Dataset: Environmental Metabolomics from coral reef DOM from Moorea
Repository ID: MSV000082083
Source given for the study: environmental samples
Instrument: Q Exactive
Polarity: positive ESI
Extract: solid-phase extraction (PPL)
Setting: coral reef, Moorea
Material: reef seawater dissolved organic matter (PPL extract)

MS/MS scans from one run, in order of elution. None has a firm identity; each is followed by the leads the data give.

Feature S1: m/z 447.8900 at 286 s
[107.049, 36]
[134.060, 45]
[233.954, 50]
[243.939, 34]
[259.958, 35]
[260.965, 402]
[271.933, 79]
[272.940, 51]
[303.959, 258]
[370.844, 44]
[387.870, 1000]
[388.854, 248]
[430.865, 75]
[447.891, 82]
Likely inorganic or metal-containing ion.

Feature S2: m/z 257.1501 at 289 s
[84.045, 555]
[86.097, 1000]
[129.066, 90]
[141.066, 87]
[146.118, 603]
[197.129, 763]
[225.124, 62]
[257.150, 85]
Ion C12H21N2O4+, likely [M+H]+ of C12H20N2O4; structure open. Class: Carboxylic acids and derivatives.
Assigned peaks: m/z 84.045 C4H6NO+ loss of C8H15NO3 | m/z 86.097 C5H12N+ loss of C7H9NO4 | m/z 129.066 C5H9N2O2+ loss of C7H12O2 | m/z 141.066 C6H9N2O2+ loss of C6H12O2 | m/z 146.118 C7H16NO2+ loss of C5H5NO2 | m/z 197.129 C10H17N2O2+ loss of C2H4O2 | m/z 225.124 C11H17N2O3+ loss of CH4O | m/z 257.150 precursor
Ranked candidates for C12H20N2O4 [M+H]+: 18% Pyroglutamylleucine methyl ester, COC(=O)C(CC(C)C)NC(=O)C1CCC(=O)N1 | 82% other

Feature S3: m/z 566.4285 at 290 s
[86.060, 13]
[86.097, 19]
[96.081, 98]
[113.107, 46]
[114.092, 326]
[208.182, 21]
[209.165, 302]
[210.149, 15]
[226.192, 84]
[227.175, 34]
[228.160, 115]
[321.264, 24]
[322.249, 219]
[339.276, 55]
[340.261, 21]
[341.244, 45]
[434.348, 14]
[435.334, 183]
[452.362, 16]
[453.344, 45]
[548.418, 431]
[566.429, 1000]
Tentatively O=C1CCCCCNC(=O)CCCCCNC(=O)CCCCCNC(=O)CCCCCNC(=O)CCCCCN1 (C30H55N5O5, [M+H]+).
Assigned peaks: m/z 86.097 C5H12N+ | m/z 96.081 C6H10N+ | m/z 113.107 C6H13N2+ | m/z 114.092 C6H12NO+ | m/z 208.182 C12H22N3+ | m/z 209.165 C12H21N2O+ | m/z 226.192 C12H24N3O+ | m/z 227.175 C12H23N2O2+ | m/z 228.160 C12H22NO3+ | m/z 322.249 C18H32N3O2+ | m/z 339.276 C18H35N4O2+ | m/z 340.261 C18H34N3O3+ | m/z 341.244 C18H33N2O4+ | m/z 435.334 C24H43N4O3+ loss of C6H13NO2 | m/z 453.344 C24H45N4O4+ loss of C6H11NO | m/z 548.418 C30H54N5O4+ loss of H2O | m/z 566.429 precursor
Ranked candidates for C30H55N5O5 [M+H]+: 58% O=C1CCCCCNC(=O)CCCCCNC(=O)CCCCCNC(=O)CCCCCNC(=O)CCCCCN1 | 42% other

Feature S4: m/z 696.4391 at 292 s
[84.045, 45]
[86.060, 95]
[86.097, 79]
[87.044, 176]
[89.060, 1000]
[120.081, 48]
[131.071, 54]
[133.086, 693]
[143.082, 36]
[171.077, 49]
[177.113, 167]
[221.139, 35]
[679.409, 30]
Likely HO-PEG15-OH, OCCOCCOCCOCCOCCOCCOCCOCCOCCOCCOCCOCCOCCOCCOCCO (C30H62O16, [M+NH4]+). Class: Organooxygen compounds.
Assigned peaks: m/z 87.044 C4H7O2+ | m/z 89.060 C4H9O2+ (*CCOCCO) | m/z 131.071 C6H11O3+ | m/z 133.086 C6H13O3+ (*CCOCCOCCO) | m/z 177.113 C8H17O4+ (*CCOCCOCCOCCO)
Ranked candidates for C30H62O16 [M+NH4]+: 87% HO-PEG15-OH, OCCOCCOCCOCCOCCOCCOCCOCCOCCOCCOCCOCCOCCOCCOCCO | 13% other

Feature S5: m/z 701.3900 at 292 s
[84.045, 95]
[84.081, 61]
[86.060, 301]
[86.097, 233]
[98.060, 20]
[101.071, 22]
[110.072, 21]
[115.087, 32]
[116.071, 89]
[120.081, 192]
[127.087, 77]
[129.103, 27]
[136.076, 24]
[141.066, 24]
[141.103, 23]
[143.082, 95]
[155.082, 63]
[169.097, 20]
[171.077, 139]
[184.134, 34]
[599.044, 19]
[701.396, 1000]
Small ions: 141.103 C7H13N2O+, 141.066 C6H9N2O2+, 120.081 C8H10N+, 116.071 C5H10NO2+, 115.087 C5H11N2O+, 101.071 C4H9N2O+, 86.097 C5H12N+, 86.060 C4H8NO+, 84.081 C5H10N+, 84.045 C4H6NO+. Possible markers: 120.081 (phenylalanine immonium), 86.097 (leucine or isoleucine immonium), 84.081 (lysine or pipecolate immonium). Candidate ion formulas, none certain: C38H52F3N4O5+ (100% of fragment height). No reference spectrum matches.

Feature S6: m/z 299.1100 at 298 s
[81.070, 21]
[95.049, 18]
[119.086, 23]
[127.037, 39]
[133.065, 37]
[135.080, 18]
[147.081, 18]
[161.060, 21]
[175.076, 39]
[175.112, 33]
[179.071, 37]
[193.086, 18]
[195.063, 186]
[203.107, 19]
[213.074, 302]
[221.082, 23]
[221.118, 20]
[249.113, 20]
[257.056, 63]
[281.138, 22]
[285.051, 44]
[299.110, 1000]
Ion C12H20NaO7+, likely [M+Na]+ of C12H20O7; structure open. This scan alone may not settle the call.
Assigned peaks: m/z 81.070 C6H9+ | m/z 95.049 C6H7O+ | m/z 119.086 C9H11+ loss of C3H9NaO7 | m/z 127.037 C4H8NaO3+ loss of C8H12O4 | m/z 133.065 C9H9O+ loss of C3H11NaO6 | m/z 135.080 C9H11O+ loss of C3H9NaO6 | m/z 147.081 C10H11O+ loss of C2H9NaO6 | m/z 161.060 C10H9O2+ loss of C2H11NaO5 | m/z 175.076 C11H11O2+ loss of CH9NaO5 | m/z 179.071 C10H11O3+ loss of C2H9NaO4 | m/z 193.086 C11H13O3+ loss of CH7NaO4 | m/z 195.063 C8H12NaO4+ loss of C4H8O3 | m/z 213.074 C8H14NaO5+ loss of C4H6O2 | m/z 221.082 C12H13O4+ loss of H7NaO3 | m/z 299.110 precursor
Ranked candidates for C12H20O7 [M+Na]+: 20% 3R-[3R-(3R-Hydroxybutyryloxy)-butyryloxy)buteric acid, CC(O)CC(=O)OC(C)CC(=O)OC(C)CC(=O)O | 80% other

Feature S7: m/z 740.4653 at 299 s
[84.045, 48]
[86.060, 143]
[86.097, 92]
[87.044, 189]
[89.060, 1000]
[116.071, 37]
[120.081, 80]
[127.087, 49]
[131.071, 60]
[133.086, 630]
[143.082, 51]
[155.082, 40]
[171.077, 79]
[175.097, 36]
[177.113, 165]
Likely HO-PEG16-OH, OCCOCCOCCOCCOCCOCCOCCOCCOCCOCCOCCOCCOCCOCCOCCOCCO (C32H66O17, [M+NH4]+). Class: Organooxygen compounds.
Assigned peaks: m/z 87.044 C4H7O2+ | m/z 89.060 C4H9O2+ (*CCOCCO) | m/z 131.071 C6H11O3+ | m/z 133.086 C6H13O3+ (*CCOCCOCCO) | m/z 177.113 C8H17O4+ (*CCOCCOCCOCCO)
Ranked candidates for C32H66O17 [M+NH4]+: 81% HO-PEG16-OH, OCCOCCOCCOCCOCCOCCOCCOCCOCCOCCOCCOCCOCCOCCOCCOCCO | 19% other

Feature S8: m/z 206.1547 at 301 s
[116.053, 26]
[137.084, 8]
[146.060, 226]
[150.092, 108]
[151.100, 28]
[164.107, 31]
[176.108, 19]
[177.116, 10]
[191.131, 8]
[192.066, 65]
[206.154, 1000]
Best ion formula, uncertain: C13H20NO+.

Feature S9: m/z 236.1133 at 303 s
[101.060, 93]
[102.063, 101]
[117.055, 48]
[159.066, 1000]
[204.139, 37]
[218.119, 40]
Likely triacetin, CC(=O)OCC(COC(C)=O)OC(C)=O (C9H14O6, [M+NH4]+).
Assigned peaks: m/z 101.060 C5H9O2+ loss of C4H9NO4 | m/z 117.055 C5H9O3+ loss of C4H9NO3 | m/z 159.066 C7H11O4+ loss of C2H7NO2
Ranked candidates for C9H14O6 [M+NH4]+: 73% triacetin, CC(=O)OCC(COC(C)=O)OC(C)=O | 6% 1,1-diacetyloxypropan-2-yl acetate, CC(=O)OC(C)C(OC(C)=O)OC(C)=O | 21% other

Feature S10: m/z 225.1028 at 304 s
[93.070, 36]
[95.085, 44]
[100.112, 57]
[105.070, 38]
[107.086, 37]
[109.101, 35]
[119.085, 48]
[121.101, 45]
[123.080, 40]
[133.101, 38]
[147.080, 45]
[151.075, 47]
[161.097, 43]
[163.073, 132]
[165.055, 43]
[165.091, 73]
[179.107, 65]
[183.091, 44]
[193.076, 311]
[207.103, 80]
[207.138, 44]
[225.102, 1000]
Neutral losses: CH4O to 193.076, C2H2O to 183.091. Small ions: 133.101 C10H13+, 121.101 C9H13+, 119.085 C9H11+, 109.101 C8H13+, 107.086 C8H11+, 105.070 C8H9+, 95.085 C7H11+, 93.070 C7H9+. No confident formula. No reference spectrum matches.

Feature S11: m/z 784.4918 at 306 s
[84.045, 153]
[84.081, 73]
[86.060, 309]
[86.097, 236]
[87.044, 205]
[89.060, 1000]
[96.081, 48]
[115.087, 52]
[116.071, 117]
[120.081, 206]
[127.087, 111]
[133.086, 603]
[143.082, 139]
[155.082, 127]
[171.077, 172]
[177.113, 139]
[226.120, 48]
Best ion formula, uncertain: C34H74NO18+. Class: Organooxygen compounds.
Assigned peaks: m/z 87.044 C4H7O2+ | m/z 89.060 C4H9O2+ | m/z 133.086 C6H13O3+ | m/z 177.113 C8H17O4+

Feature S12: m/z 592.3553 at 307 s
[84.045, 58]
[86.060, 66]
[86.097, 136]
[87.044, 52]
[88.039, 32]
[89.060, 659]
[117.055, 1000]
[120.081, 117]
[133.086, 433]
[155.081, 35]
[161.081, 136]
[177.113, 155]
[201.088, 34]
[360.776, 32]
Likely COC(=O)COCCOCCOCCOCCOCCOCCOCCOCCOCCOCCOCCO (C25H50O14, [M+NH4]+). Class: Carboxylic acids and derivatives.
Assigned peaks: m/z 87.044 C4H7O2+ | m/z 89.060 C4H9O2+ (*CCOCCO) | m/z 117.055 C5H9O3+ | m/z 133.086 C6H13O3+ (*CCOCCOCCO) | m/z 161.081 C7H13O4+ | m/z 177.113 C8H17O4+ (*CCOCCOCCOCCO)
Ranked candidates for C25H50O14 [M+NH4]+: 72% COC(=O)COCCOCCOCCOCCOCCOCCOCCOCCOCCOCCOCCO | 28% other

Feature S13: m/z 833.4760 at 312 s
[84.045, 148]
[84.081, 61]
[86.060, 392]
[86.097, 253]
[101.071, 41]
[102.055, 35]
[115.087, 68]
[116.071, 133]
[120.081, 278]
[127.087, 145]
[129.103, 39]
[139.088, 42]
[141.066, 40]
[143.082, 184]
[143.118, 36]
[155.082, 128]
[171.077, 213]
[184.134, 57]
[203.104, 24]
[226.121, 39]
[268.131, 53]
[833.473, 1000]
Small ions: 143.082 C6H11N2O2+, 141.066 C6H9N2O2+, 139.088 C7H11N2O+, 120.081 C8H10N+, 116.071 C5H10NO2+, 115.087 C5H11N2O+, 102.055 C4H8NO2+, 101.071 C4H9N2O+, 86.097 C5H12N+, 86.060 C4H8NO+, 84.081 C5H10N+, 84.045 C4H6NO+. Possible markers: 120.081 (phenylalanine immonium), 86.097 (leucine or isoleucine immonium), 84.081 (lysine or pipecolate immonium). No confident formula. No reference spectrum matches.

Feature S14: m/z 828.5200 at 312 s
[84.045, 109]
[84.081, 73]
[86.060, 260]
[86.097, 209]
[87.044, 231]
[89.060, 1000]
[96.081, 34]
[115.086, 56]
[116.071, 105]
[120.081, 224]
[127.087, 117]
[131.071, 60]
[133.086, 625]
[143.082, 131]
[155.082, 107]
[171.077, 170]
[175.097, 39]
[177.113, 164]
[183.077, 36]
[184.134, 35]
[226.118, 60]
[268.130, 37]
Best ion formula, uncertain: C36H78NO19+. Class: Organooxygen compounds. This scan alone may not settle the call.
Assigned peaks: m/z 87.044 C4H7O2+ | m/z 89.060 C4H9O2+ | m/z 131.071 C6H11O3+ | m/z 133.086 C6H13O3+ | m/z 177.113 C8H17O4+

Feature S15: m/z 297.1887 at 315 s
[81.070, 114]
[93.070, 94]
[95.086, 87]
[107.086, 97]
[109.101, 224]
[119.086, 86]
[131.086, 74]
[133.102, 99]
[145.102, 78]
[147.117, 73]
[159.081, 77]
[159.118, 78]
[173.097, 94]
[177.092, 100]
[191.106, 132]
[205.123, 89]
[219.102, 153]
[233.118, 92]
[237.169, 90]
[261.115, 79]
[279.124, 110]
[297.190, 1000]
Neutral losses: C2H4O2 to 237.169. Small ions: 147.117 C11H15+, 133.102 C10H13+, 119.086 C9H11+, 109.101 C8H13+, 107.086 C8H11+, 95.086 C7H11+, 93.070 C7H9+, 81.070 C6H9+. No confident formula. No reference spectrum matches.

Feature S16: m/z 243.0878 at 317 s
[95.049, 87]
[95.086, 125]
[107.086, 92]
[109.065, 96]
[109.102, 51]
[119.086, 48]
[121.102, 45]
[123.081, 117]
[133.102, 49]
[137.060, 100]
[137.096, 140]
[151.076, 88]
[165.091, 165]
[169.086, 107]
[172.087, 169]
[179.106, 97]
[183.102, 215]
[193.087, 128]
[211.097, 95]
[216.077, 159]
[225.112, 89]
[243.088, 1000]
Composition C12H11N4O2+; not identified further.

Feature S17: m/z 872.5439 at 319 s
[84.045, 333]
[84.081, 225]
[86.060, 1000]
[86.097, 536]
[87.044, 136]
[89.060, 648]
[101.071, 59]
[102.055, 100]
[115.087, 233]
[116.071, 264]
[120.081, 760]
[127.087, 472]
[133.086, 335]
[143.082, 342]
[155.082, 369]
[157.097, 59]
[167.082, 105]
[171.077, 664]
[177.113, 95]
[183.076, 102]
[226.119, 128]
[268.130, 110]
Best ion formula, uncertain: C38H82NO20+. Class: Organooxygen compounds. This scan alone may not settle the call.
Assigned peaks: m/z 87.044 C4H7O2+ | m/z 89.060 C4H9O2+ | m/z 133.086 C6H13O3+ | m/z 177.113 C8H17O4+ | m/z 226.119 C12H18O4+• | m/z 268.130 C14H20O5+•

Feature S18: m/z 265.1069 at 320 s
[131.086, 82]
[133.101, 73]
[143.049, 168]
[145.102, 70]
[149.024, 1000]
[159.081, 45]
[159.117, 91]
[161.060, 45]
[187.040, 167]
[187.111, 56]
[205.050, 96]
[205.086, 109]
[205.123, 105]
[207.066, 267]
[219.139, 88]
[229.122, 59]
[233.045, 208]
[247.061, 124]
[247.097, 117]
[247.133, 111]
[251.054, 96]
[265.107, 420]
Ion C14H17O5+, likely [M+H]+ of C14H16O5; structure open.
Assigned peaks: m/z 131.086 C10H11+ loss of C4H6O5 | m/z 133.101 C10H13+ loss of C4H4O5 | m/z 143.049 C10H7O+ loss of C4H10O4 | m/z 145.102 C11H13+ loss of C3H4O5 | m/z 149.024 C8H5O3+ loss of C6H12O2 | m/z 159.081 C11H11O+ loss of C3H6O4 | m/z 159.117 C12H15+ loss of C2H2O5 | m/z 161.060 C10H9O2+ loss of C4H8O3 | m/z 187.040 C11H7O3+ loss of C3H10O2 | m/z 205.050 C11H9O4+ loss of C3H8O | m/z 205.086 C12H13O3+ loss of C2H4O2 | m/z 207.066 C11H11O4+ loss of C3H6O | m/z 247.097 C14H15O4+ loss of H2O | m/z 265.107 precursor

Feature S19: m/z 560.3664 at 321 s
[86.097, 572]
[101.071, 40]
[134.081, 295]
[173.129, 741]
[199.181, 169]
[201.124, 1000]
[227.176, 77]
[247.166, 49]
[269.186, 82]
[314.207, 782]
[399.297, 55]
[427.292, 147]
Small ions: 134.081 C5H12NO3+, 86.097 C5H12N+. Possible markers: 86.097 (leucine or isoleucine immonium). No confident formula. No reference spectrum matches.

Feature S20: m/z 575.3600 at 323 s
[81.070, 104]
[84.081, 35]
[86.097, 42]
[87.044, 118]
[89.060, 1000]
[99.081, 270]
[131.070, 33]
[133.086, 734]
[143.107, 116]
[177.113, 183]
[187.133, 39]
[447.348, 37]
Ion C26H55O13+, likely [M+H]+ of C26H54O13; structure open.
Assigned peaks: m/z 81.070 C6H9+ | m/z 87.044 C4H7O2+ | m/z 89.060 C4H9O2+ | m/z 99.081 C6H11O+ | m/z 133.086 C6H13O3+ | m/z 143.107 C8H15O2+ | m/z 177.113 C8H17O4+
Ranked candidates for C26H54O13 [M+H]+: 11% CCC(CO)(COCCOCCOCCOCCOCCO)COCCOCCOCCOCCOCCO (in silico) | 89% other

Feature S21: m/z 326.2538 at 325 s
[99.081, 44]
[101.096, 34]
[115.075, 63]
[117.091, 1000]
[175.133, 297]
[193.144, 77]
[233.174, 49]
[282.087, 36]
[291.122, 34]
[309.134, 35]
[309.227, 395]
Tentatively PPG (5), CC(O)COC(C)COC(C)COC(C)COC(C)CO or a related isomer (C15H32O6, [M+NH4]+). Class: Organooxygen compounds.
Assigned peaks: m/z 99.081 C6H11O+ | m/z 115.075 C6H11O2+ | m/z 117.091 C6H13O2+ | m/z 175.133 C9H19O3+ loss of C6H17NO3 | m/z 193.144 C9H21O4+ loss of C6H15NO2 | m/z 233.174 C12H25O4+ loss of C3H11NO2 | m/z 309.227 C15H33O6+ loss of NH3
Ranked candidates for C15H32O6 [M+NH4]+: 33% PPG (5), CC(O)COC(C)COC(C)COC(C)COC(C)CO | 22% OCCCOCCCOCCCOCCCOCCCO | 6% CC(O)COCC(C)OCC(C)OCC(C)OCC(C)O (in silico) | 4% CC(O)COC(C)COCC(C)OCC(C)OCC(C)O | 3% CC(O)COCC(C)OC(C)COCC(C)OC(C)CO | 32% other

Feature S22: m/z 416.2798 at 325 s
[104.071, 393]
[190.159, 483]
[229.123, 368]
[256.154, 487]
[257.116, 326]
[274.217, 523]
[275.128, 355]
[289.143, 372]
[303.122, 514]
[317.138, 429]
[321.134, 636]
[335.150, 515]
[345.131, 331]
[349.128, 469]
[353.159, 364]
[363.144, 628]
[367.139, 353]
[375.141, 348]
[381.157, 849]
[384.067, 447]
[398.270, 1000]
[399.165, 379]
Neutral losses: H2O to 398.270. Small ions: 104.071 C4H10NO2+. No confident formula. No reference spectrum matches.
